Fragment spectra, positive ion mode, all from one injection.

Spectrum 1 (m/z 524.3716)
Large:
184.0711 [C5H15NO4P+],341.3021 [C21H41O3+],498.4885,524.3719 [C26H55NO7P+ precursor]
Small:
136.0592 [C4H10NO4+],155.0131,166.0824,308.2869,343.3073,411.0275,412.7047,463.1765,466.7990,507.5126
Call: Tentative composition C26H55NO7P+. Class: Glycerophospholipids. Estimated probability 0.61. It comes off at 547 s.

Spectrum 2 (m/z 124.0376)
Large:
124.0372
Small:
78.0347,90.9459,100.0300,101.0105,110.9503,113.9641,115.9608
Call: Reads as inorganic or metal-containing ion. This scan alone may not settle the call. Estimated probability 0.72. It comes off at 584 s.

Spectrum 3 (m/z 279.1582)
Large:
149.0225 [C8H5O3+],150.0266,167.0323 [C8H7O4+],205.0858 [C12H13O3+ (loss of C4H10O)]
Small:
113.0584 [C6H9O2+],121.0267 [C7H5O2+],148.9745,191.0005,216.9714,219.1752,221.1104,234.9428,234.9978,236.8992
Call: Ion C16H23O4+, likely [M+H]+ of C16H22O4; structure open. Class: Benzene and substituted derivatives. This scan alone may not settle the call. Estimated probability 0.82. It comes off at 541 s.
Chance of each structure for C16H22O4 [M+H]+: Dibutyl phthalate, CCCCOC(=O)c1ccccc1C(=O)OCCCC: 0.20; Diisobutyl phthalate, CC(C)COC(=O)c1ccccc1C(=O)OCC(C)C: 0.09; Butyl isobutyl phthalate, CCCCOC(=O)c1ccccc1C(=O)OCC(C)C: 0.04; Octyl hydrogen phthalate, CCCCCCCCOC(=O)c1ccccc1C(=O)O: 0.03; other: 0.64

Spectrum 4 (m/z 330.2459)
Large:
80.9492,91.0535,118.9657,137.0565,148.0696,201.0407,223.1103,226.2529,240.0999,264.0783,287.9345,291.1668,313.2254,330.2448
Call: No annotation. It comes off at 546 s.

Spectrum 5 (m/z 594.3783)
Large:
184.0715 [C5H15NO4P+],591.4099,591.5233,592.5394,594.3707 [C29H57NO9P+ precursor]
Small:
86.0959 [C5H12N+],124.9962,185.0734,197.1169 [C11H17O3+],228.0280,328.1823,346.8171,433.2712 [C22H42O6P+],548.5880
Call: Ion C29H57NO9P+, likely [M+H]+ of C29H56NO9P; structure open. This scan alone may not settle the call. Estimated probability 0.76. It comes off at 538 s.

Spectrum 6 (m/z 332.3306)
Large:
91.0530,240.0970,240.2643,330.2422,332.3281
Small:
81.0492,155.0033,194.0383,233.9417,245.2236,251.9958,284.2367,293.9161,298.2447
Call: Tentative composition C23H42N+. It comes off at 544 s.

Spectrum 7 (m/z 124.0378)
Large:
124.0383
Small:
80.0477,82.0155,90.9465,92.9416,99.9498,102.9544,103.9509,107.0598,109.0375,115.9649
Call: Reads as inorganic or metal-containing ion. This scan alone may not settle the call. Estimated probability 0.70. It comes off at 585 s.

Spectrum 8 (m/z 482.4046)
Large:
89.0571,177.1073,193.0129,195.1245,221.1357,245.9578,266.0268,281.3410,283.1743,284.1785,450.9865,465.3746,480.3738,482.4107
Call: Neutral losses: NH3 to 465.3746. It comes off at 591 s.

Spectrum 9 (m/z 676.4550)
Large:
184.0711 [C5H15NO4P+],676.4544 [C35H67NO9P+ precursor]
Small:
84.8854,86.0951 [C5H12N+],185.0726,220.0949,339.2876,352.3946,422.2162,426.8355,447.3528,493.3805,515.3782,583.9893
Call: Ion C35H67NO9P+, likely [M+H]+ of C35H66NO9P; structure open. Class: Glycerophospholipids. Estimated probability 0.81. It comes off at 590 s.

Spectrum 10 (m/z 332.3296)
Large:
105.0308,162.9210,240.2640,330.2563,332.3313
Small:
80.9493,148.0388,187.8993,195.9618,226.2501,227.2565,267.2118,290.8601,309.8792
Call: Tentative composition C23H42N+. It comes off at 543 s.

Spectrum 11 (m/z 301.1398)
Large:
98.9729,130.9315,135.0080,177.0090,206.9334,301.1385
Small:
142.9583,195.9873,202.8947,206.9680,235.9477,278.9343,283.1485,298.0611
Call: Tentative composition C16H22NaO4+. Another ion of the same compound would help confirm this. It comes off at 539 s.

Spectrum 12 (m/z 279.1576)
Large:
149.0230 [C8H5O3+],174.8983,211.9677,262.2279
Small:
80.9503,150.0280,167.0200,185.0465,194.9753,205.0723,223.0910,239.9538,240.9505,256.9557
Call: Ion C16H23O4+, likely [M+H]+ of C16H22O4; structure open. Class: Benzene and substituted derivatives. Estimated probability 0.89. It comes off at 537 s.
Chance of each structure for C16H22O4 [M+H]+: Dibutyl phthalate, CCCCOC(=O)c1ccccc1C(=O)OCCCC: 0.10; other: 0.90

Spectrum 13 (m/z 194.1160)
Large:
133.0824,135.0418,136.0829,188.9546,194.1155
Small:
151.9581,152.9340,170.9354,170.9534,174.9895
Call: Tentative composition C11H16NO2+. This scan alone may not settle the call. It comes off at 556 s.

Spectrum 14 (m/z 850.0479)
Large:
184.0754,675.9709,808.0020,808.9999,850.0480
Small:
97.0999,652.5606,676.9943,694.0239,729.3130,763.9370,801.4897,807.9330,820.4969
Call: Neutral losses: C3H6 to 808.0020. It comes off at 581 s.

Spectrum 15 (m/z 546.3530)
Large:
104.1061 [C5H14NO+],487.2766 [C23H45NaO7P+ (loss of C3H9N)],488.2803,529.3707,543.3372,546.3524 [C26H54NNaO7P+ precursor]
Small:
89.0596,146.9814 [C2H5NaO4P+],184.0720,247.2007 [C15H28NaO+],331.6879,341.2971,489.2848,543.8477
Call: Tentatively the lipid LPC 18:0 (C26H54NO7P, [M+Na]+). Estimated probability 0.56. It comes off at 555 s.

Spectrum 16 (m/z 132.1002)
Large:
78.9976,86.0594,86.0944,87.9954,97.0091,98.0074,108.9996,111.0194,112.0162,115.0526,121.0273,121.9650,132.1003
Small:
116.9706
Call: Neutral losses: CH2O2 to 86.0944. It comes off at 546 s.

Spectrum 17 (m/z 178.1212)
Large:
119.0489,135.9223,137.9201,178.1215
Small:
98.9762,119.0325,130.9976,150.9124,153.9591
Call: Tentative composition C11H16NO+. This scan alone may not settle the call. It comes off at 565 s.

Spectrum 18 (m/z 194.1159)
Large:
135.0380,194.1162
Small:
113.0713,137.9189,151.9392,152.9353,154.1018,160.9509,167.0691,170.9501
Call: Tentative composition C11H16NO2+. This scan alone may not settle the call. It comes off at 559 s.

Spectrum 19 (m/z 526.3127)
Large:
88.0383 [C3H6NO2+],104.1055 [C5H14NO+],106.0496 [C3H8NO3+],155.0102 [C3H8O5P+],184.0713 [C5H15NO4P+],341.3047 [C21H41O3+],342.3094,354.3015,410.0284,411.0205,421.2656 [C21H42O6P+],508.3072,524.3683,526.3130 [C24H49NO9P+ precursor]
Call: Probably LPS 18:0, C24H48NO9P, as [M+H]+. Estimated probability 0.83. It comes off at 561 s.

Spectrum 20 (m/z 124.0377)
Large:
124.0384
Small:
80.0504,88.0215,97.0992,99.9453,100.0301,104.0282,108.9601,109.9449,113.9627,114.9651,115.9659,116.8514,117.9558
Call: No annotation. It comes off at 550 s.

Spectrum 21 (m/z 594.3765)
Large:
184.0742 [C12H10NO+],591.4238,591.5306,594.3729 [C29H57NO9P+ precursor]
Small:
109.0968,258.0984,437.4721,438.4803,439.6554,450.9813,547.6847,569.0895,574.9443,592.4017
Call: Tentatively the lipid PC 21:1;O (C29H56NO9P, [M+H]+). Estimated probability 0.58. It comes off at 539 s.

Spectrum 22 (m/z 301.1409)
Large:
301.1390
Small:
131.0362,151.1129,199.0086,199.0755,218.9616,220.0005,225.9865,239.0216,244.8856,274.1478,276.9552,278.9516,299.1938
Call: Tentative composition C16H22NaO4+. Another ion of the same compound would help confirm this. It comes off at 536 s.

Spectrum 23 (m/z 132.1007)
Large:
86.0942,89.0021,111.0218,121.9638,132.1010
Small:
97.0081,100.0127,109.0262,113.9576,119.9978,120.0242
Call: Tentative composition C6H14NO2+. It comes off at 582 s.

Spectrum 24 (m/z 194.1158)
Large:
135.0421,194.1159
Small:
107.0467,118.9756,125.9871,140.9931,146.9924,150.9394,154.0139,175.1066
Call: Tentative composition C11H16NO2+. This scan alone may not settle the call. It comes off at 557 s.

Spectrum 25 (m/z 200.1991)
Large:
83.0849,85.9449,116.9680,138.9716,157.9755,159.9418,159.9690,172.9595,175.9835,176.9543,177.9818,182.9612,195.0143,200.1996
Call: Tentative composition C12H26NO+. This scan alone may not settle the call. Much of the strong signal is not assigned to this ion. It comes off at 565 s.

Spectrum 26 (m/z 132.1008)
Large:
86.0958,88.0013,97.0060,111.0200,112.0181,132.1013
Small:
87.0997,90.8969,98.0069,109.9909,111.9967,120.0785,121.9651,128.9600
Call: Ion C6H14NO2+, likely [M+H]+ of C6H13NO2; structure open. It comes off at 581 s.

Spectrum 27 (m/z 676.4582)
Large:
184.0715 [C5H15NO4P+],676.4572 [C35H67NO9P+ precursor]
Small:
124.9968,291.2108,296.7625,306.9358,425.9119,436.7233,471.7118,509.0216,537.6476,656.4078,662.3033,674.3887
Call: Ion C35H67NO9P+, likely [M+H]+ of C35H66NO9P; structure open. Class: Glycerophospholipids. This scan alone may not settle the call. Estimated probability 0.81. It comes off at 589 s.

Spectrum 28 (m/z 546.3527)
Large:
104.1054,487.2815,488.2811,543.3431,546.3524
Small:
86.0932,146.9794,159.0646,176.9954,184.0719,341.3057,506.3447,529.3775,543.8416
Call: Composition C26H54NNaO7P+; not identified further. It comes off at 553 s.

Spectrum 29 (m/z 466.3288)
Large:
294.3120 [C20H40N+],295.3166,466.3304 [C23H49NO6P+ precursor]
Small:
312.3208,313.2014,314.0664,367.1993,392.2970,399.7748,425.2999 [C21H46O6P+ (loss of C2H3N)],437.2856,451.7128,463.2996,464.3020
Call: Tentatively the lipid LPE O-18:1 (C23H48NO6P, [M+H]+). Estimated probability 0.58. It comes off at 564 s.

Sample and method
Source: Mus musculus
Mass spectrometer: Bruker impact HD (Q-TOF)
Time: embryonic day 15.5
Dataset: Maternal and fetal metabolites during MIA (mosue) E15.5
Keywords: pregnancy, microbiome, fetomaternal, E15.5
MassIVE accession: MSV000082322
